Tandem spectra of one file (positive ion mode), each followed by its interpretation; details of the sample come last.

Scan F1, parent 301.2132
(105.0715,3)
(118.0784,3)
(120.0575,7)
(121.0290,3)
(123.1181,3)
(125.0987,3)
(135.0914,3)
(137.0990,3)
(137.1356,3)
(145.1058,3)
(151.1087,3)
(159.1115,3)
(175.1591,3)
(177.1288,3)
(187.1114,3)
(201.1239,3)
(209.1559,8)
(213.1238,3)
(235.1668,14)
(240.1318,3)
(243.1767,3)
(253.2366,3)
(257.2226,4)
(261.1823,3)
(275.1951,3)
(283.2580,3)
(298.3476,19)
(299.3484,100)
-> Composition C18H30NaO2+; not identified further. Another ion of the same compound would help confirm this. Some main peaks are unassigned, so the spectrum may be mixed. RT 433 s.

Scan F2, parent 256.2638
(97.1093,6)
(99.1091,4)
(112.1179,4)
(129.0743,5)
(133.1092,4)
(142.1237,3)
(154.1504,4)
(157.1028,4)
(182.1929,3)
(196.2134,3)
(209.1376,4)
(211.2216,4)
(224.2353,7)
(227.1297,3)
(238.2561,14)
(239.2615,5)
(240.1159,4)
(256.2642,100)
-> Best ion formula, uncertain: C16H34NO+. RT 479 s.

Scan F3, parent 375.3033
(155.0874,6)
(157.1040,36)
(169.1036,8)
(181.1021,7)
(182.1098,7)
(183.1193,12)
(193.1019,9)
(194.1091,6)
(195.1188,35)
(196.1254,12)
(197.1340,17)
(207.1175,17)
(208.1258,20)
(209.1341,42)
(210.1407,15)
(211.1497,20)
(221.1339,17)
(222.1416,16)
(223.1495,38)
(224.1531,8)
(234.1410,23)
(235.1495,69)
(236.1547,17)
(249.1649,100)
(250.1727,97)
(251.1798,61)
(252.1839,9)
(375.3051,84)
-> Best ion formula, uncertain: C28H39+. Another ion of the same compound would help confirm this. (p = 0.63). RT 478 s.
Fragment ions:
375.3051 precursor
251.1798 C19H23+
250.1727 C19H22+•
249.1649 C19H21+
235.1495 C18H19+
234.1410 C18H18+•
223.1495 C17H19+
222.1416 C17H18+•
221.1339 C17H17+
211.1497 C16H19+
210.1407 C16H18+•
209.1341 C16H17+
208.1258 C16H16+•
207.1175 C16H15+
197.1340 C15H17+
196.1254 C15H16+•
195.1188 C15H15+
193.1019 C15H13+
183.1193 C14H15+
181.1021 C14H13+
155.0874 C12H11+

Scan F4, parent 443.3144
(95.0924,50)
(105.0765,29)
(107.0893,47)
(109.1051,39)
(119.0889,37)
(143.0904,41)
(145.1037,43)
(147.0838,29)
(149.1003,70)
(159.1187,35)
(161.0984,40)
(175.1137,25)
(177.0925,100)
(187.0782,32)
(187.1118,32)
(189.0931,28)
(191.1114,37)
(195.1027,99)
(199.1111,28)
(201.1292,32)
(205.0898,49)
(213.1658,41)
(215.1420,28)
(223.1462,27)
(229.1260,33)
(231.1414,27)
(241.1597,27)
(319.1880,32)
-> Best ion formula, uncertain: C28H43O4+. Some main peaks are unassigned, so the spectrum may be mixed. RT 437 s.

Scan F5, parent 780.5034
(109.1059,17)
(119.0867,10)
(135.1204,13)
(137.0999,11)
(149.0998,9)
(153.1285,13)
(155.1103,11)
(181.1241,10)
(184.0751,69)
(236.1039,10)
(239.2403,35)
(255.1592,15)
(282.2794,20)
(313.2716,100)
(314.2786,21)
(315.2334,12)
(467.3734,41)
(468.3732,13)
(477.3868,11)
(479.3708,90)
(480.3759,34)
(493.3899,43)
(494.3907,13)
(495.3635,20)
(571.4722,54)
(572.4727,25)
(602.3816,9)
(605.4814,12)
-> Fragments with one fitting formula: 119.0867 C9H11+. No confident formula. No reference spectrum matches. RT 447 s.

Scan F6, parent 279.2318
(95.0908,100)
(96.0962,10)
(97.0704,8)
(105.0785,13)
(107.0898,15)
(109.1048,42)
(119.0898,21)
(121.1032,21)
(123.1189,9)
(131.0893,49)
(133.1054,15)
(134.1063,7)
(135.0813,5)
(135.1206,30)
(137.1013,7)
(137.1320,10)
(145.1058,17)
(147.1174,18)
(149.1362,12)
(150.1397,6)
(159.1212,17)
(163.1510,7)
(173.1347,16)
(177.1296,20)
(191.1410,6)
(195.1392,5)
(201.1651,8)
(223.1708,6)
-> Composition C18H31O2+; not identified further. A better scan would help confirm this. Some main peaks are unassigned, so the spectrum may be mixed. RT 434 s.

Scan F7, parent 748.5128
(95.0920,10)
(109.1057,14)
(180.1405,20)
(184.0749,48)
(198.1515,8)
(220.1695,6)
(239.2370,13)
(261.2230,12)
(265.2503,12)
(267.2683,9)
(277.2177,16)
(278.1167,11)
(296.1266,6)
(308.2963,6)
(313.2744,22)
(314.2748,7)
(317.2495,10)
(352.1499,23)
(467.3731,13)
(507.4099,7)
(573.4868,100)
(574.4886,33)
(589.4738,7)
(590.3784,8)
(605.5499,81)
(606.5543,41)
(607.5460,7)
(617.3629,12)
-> Best ion formula, uncertain: C39H75NO10P+. (p = 0.55). RT 492 s.
Fragment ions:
507.4099 C31H55O5+
467.3731 C28H51O5+
317.2495 C21H33O2+
313.2744 C19H37O3+
308.2963 C20H38NO+
296.1266 C11H23NO6P+
278.1167 C11H21NO5P+
277.2177 C18H29O2+
267.2683 C18H35O+
261.2230 C18H29O+
239.2370 C16H31O+
220.1695 C14H22NO+
198.1515 C11H20NO2+
184.0749 C5H15NO4P+
180.1405 C11H18NO+

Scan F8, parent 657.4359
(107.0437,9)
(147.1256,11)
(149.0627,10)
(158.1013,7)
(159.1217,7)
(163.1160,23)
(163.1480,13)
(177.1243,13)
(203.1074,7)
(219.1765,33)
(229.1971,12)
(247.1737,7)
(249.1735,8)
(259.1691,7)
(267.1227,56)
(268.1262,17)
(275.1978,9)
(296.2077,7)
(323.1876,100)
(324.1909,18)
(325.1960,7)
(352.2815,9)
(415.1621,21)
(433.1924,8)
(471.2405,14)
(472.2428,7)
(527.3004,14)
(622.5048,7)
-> Best ion formula, uncertain: C39H61O8+. (p = 0.58). RT 449 s.
Chance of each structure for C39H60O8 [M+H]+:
CC(C)(C)c1cc(CCC(=O)OCC(CO)(CO)COC(=O)CCc2cc(C(C)(C)C)c(O)c(C(C)(C)C)c2)cc(C(C)(C)C)c1O: 38%
CC(C)(C)c1cc(CCC(=O)OCC(C)(COC(=O)CCc2cc(C(C)(C)C)c(O)c(C(C)(C)C)c2)C(O)O)cc(C(C)(C)C)c1O: 6%
other: 56%
Fragment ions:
527.3004 C31H43O7+
471.2405 C27H35O7+
323.1876 C18H27O5+
267.1227 C14H19O5+
259.1691 C17H23O2+
229.1971 C17H25+
219.1765 C15H23O+
203.1074 C13H15O2+
163.1480 C12H19+

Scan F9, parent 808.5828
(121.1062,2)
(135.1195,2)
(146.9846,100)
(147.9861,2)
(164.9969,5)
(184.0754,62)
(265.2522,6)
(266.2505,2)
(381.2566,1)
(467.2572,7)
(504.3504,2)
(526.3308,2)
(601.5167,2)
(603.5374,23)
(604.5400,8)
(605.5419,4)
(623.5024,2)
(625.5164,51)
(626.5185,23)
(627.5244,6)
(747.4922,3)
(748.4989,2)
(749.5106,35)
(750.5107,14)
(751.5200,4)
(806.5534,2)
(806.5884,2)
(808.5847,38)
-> Composition C44H84NNaO8P+; not identified further. Likely class: Glycerophospholipids. A better scan would help confirm this. (p = 0.90). RT 462 s.
Fragment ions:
808.5847 precursor
750.5107 C40H74NNaO8P+
749.5106 C41H75NaO8P+
467.2572 C23H41NaO6P+
146.9846 C4H4O4P+

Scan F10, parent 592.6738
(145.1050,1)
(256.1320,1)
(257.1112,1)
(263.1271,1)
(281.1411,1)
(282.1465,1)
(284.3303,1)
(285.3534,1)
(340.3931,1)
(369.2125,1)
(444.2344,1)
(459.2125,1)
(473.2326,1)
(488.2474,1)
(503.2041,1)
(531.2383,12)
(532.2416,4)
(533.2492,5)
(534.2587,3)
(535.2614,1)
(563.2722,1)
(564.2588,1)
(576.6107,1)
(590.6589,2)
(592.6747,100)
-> Ion C41H86N+, likely [M+H]+ of C41H85N; structure open. RT 465 s.

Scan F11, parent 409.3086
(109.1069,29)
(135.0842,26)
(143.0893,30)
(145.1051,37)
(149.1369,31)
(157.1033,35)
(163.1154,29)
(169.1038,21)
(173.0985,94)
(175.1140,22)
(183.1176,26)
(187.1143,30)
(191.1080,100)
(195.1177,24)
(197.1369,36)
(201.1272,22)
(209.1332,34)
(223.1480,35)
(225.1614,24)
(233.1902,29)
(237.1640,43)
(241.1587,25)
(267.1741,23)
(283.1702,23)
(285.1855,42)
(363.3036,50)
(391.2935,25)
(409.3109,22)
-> Composition C28H41O2+; not identified further. RT 478 s.

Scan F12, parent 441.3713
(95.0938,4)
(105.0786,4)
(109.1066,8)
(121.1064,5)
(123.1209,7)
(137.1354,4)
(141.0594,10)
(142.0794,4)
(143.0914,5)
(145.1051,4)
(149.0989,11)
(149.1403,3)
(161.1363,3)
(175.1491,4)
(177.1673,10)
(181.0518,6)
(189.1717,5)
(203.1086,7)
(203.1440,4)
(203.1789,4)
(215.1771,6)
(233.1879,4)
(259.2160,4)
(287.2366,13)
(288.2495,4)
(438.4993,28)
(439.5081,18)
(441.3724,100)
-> Best ion formula, uncertain: C30H49O2+. RT 491 s.

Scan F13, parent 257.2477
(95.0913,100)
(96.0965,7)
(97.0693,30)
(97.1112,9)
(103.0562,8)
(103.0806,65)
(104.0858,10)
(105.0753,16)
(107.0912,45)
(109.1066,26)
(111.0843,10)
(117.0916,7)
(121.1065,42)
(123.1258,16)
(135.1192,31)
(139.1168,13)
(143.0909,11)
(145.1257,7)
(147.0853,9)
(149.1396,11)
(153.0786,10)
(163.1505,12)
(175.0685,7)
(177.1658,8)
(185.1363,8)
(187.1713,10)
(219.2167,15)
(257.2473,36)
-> Best ion formula, uncertain: C16H33O2+. Some main peaks are unassigned, so the spectrum may be mixed. RT 461 s.

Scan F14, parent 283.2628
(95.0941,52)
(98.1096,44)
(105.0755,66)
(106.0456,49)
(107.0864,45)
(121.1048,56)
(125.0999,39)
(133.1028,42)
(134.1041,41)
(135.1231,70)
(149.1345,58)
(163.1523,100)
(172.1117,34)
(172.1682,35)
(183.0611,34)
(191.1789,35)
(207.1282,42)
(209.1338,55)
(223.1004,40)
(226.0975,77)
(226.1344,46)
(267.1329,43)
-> Ion C18H35O2+, likely [M+H]+ of C18H34O2; structure open. Some main peaks are unassigned, so the spectrum may be mixed. RT 470 s.

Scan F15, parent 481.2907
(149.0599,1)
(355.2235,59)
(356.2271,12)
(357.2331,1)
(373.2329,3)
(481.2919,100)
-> Ion C28H42NaO5+, likely [M+Na]+ of C28H42O5; structure open. (p = 0.79). RT 437 s.
Chance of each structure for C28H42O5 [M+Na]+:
Chaxine B, CC(C)C(C)C=CC(C)C1CCC2C(=CC(=O)OC3(C)CCC(O)CC3=O)C(=O)CCC21C: 30%
CC(C)C(C)C=CC(C)C1CCC2C(=CC(=O)OC3CCC(C)(O)C(=O)C3)C(=O)CCC21C: 3%
other: 67%
Fragment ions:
481.2919 precursor
355.2235 C21H32NaO3+

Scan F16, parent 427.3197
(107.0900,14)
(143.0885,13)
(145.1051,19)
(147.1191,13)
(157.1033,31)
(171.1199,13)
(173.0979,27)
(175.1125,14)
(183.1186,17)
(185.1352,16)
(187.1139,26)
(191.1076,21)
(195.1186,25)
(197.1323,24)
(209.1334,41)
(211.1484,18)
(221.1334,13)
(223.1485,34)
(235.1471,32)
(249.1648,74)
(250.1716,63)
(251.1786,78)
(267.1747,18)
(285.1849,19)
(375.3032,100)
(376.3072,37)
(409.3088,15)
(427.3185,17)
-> Best ion formula, uncertain: C28H43O3+. (p = 0.80). RT 477 s.
Fragment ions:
427.3185 precursor
285.1849 C19H25O2+
267.1747 C19H23O+
250.1716 C19H22+•
223.1485 C17H19+
221.1334 C17H17+
211.1484 C16H19+
209.1334 C16H17+
197.1323 C15H17+
195.1186 C15H15+
191.1076 C12H15O2+
187.1139 C13H15O+
183.1186 C14H15+
175.1125 C12H15O+
173.0979 C12H13O+
157.1033 C12H13+

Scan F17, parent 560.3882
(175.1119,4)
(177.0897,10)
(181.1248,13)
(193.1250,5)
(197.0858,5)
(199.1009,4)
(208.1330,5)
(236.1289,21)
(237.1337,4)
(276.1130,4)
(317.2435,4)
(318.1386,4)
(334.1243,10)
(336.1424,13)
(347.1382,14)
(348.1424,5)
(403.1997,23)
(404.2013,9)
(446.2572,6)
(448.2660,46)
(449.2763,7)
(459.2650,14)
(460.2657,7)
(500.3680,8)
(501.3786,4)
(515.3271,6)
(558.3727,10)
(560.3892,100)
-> Neutral losses: C2H4O2 to 500.3680. No confident formula. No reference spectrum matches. RT 496 s.

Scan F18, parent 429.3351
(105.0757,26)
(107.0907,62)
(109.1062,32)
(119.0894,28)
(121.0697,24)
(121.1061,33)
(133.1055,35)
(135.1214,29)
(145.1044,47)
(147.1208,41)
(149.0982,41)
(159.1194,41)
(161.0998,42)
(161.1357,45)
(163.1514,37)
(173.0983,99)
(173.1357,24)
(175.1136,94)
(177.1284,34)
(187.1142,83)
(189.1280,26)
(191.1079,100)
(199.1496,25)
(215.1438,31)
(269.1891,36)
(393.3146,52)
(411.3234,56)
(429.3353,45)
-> Neutral losses: 2 H2O to 393.3146. Fragments with one fitting formula: 149.0982 C10H13O+. No confident formula. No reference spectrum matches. RT 487 s.

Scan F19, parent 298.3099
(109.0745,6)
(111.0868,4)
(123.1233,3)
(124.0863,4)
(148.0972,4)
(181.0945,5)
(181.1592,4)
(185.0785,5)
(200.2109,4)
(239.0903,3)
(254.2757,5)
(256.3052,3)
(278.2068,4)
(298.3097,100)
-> Best ion formula, uncertain: C19H40NO+. RT 499 s.

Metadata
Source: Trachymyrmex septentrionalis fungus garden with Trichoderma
Acquired on: impact
Preparation in this study: DCM:MeOH 2:1 extraction; UltiMate 3000 UPLC, Kinetex 1.7 um C18 column (50x2.1 mm), Maxis Q-TOF (Bruker) ESI positive MS/MS.
This injection: treatment: Trichoderma sp. JKS1921; extract: dichloromethane-methanol 2:1; material: fungus garden
Study: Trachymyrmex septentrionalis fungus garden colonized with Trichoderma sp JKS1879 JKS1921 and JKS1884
Tags: Fungus garden, Trichoderma
